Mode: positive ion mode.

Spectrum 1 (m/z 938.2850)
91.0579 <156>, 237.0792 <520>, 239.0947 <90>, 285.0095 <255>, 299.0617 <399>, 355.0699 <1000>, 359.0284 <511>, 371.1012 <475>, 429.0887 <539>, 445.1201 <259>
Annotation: Likely siloxane background ion. Observed at 7.6 min.

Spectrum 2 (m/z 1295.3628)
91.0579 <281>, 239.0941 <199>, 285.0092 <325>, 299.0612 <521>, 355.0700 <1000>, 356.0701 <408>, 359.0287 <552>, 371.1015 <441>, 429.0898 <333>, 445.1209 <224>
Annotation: Likely siloxane background ion. Observed at 7.6 min.

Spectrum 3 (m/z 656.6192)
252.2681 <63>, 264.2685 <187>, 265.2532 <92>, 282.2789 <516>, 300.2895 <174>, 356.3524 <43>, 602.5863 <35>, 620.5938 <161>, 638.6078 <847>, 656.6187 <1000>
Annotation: Tentatively the lipid Cer 40:0;O4 (C40H81NO5, [M+H]+). Observed at 8.4 min.
Annotated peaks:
- m/z 656.6187 precursor
- m/z 638.6078 C40H80NO4+ (H2O lost)
- m/z 602.5863 C40H76NO2+ (3 H2O lost)
- m/z 356.3524 C22H46NO2+
- m/z 300.2895 C18H38NO2+
- m/z 282.2789 C18H36NO+
- m/z 265.2532 C18H33O+
- m/z 264.2685 C18H34N+
- m/z 252.2681 C17H34N+

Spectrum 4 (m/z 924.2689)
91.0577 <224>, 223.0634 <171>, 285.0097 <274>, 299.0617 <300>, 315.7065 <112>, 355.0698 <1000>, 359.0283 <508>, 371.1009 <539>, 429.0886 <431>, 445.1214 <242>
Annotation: Likely siloxane background ion. Observed at 8.2 min.

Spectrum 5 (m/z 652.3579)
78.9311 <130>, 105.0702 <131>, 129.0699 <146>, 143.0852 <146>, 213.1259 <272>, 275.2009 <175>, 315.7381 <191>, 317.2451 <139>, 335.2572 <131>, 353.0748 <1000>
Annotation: Small ions: 143.0852 C11H11+, 129.0699 C10H9+, 105.0702 C8H9+. Observed at 7.5 min.

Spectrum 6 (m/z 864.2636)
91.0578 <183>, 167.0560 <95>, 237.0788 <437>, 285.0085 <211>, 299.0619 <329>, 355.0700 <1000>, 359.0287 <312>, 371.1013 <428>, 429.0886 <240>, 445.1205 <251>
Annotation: Likely siloxane background ion. Observed at 7.9 min.

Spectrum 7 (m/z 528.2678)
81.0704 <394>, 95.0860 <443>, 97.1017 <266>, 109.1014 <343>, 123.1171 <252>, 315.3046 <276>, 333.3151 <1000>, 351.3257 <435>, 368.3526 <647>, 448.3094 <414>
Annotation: Small ions: 123.1171 C9H15+, 109.1014 C8H13+, 97.1017 C7H13+, 95.0860 C7H11+, 81.0704 C6H9+. Observed at 8.6 min.

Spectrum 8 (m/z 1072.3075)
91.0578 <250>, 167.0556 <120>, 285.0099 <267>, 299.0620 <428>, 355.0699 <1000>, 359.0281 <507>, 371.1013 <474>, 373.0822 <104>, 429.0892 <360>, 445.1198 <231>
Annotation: Likely siloxane background ion. Observed at 8.4 min.

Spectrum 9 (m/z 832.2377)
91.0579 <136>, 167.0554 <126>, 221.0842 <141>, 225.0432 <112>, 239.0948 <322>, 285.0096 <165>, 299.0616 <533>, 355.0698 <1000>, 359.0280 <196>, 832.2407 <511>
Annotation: Likely siloxane background ion. Observed at 8.0 min.

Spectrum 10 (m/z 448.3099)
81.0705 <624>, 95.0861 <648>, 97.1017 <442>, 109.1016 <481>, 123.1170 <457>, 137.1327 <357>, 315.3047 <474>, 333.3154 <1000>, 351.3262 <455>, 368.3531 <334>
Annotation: Neutral losses: SO3 to 368.3531. Small ions: 137.1327 C10H17+, 123.1170 C9H15+, 109.1016 C8H13+, 97.1017 C7H13+, 95.0861 C7H11+, 81.0705 C6H9+. Observed at 8.5 min.

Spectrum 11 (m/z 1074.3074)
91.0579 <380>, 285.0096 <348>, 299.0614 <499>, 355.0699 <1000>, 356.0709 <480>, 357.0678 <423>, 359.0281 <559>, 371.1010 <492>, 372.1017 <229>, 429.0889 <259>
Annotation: Likely siloxane background ion. Observed at 8.4 min.

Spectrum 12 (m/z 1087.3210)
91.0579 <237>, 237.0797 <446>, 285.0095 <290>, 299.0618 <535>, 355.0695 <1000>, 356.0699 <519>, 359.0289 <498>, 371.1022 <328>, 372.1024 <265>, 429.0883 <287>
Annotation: Likely siloxane background ion. Observed at 8.1 min.

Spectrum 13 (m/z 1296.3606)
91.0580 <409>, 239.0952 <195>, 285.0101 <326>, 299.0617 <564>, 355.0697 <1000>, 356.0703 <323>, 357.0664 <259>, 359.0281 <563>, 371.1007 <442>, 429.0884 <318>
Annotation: Likely siloxane background ion. Observed at 7.7 min.

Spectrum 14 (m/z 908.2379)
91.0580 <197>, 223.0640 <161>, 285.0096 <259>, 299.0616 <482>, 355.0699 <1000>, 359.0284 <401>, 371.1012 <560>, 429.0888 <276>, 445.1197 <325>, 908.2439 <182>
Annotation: Likely siloxane background ion. Observed at 7.6 min.

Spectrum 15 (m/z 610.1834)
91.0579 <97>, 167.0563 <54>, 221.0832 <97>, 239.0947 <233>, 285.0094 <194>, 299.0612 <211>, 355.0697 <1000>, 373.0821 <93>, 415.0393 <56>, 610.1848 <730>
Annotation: Likely siloxane background ion. Observed at 7.6 min.

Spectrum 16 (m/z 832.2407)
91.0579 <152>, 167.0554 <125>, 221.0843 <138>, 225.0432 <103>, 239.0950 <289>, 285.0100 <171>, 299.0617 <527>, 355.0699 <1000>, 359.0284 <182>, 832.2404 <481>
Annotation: Likely siloxane background ion. Observed at 7.5 min.

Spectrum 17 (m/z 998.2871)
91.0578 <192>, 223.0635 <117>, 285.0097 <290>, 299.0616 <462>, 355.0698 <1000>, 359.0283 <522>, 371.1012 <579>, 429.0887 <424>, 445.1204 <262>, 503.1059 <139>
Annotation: Likely siloxane background ion. Observed at 7.8 min.

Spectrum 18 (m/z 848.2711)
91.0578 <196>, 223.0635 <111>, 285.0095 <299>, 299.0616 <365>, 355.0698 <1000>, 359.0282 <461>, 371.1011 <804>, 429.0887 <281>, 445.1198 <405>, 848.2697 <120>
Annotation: Likely siloxane background ion. Observed at 7.5 min.

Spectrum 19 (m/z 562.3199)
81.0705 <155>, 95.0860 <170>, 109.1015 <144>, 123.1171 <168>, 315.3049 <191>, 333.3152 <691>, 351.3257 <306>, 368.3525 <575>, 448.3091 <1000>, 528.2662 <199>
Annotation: Small ions: 123.1171 C9H15+, 109.1015 C8H13+, 95.0860 C7H11+, 81.0705 C6H9+. Ranked ion formulas (unconfirmed): C27H48NO11+ 0.18; C31H48NO6S+ 0.14. Observed at 8.5 min.

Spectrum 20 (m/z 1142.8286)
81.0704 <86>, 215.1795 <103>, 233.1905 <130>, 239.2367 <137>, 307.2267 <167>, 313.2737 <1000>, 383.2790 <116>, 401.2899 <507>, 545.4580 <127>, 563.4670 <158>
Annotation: Small ions: 81.0704 C6H9+. Observed at 8.3 min.

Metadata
Sample origin: Rivularia
Instrument: Q Exactive
Run details: method: metabolomics LC-MS/MS, positive mode, Q Exactive
Project: Native Metabolomics Protease Inhibitor Screening of Cyanobacteria Extracts
